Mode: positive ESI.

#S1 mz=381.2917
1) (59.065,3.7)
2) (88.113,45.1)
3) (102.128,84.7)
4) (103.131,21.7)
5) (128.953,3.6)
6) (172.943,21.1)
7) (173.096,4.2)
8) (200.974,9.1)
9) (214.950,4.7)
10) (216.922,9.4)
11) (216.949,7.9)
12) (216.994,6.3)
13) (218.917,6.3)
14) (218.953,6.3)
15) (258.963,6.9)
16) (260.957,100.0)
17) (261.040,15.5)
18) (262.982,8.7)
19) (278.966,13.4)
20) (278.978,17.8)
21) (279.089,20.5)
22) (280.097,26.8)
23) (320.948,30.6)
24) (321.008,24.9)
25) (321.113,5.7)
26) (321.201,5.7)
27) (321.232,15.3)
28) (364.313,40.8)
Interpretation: By mass alone: 102.128 C6H16N+, 88.113 C5H14N+. No formula scored well. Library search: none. It comes off at 14.2 min.

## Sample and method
Organism or sample type: Rattus norvegicus
Method: reversed phase LC-QTOF
Time: 52 weeks of diet
Feeding state: Fed
Genotype: low capacity runner
Material: plasma
Treatment: caloric restriction 40%
Project: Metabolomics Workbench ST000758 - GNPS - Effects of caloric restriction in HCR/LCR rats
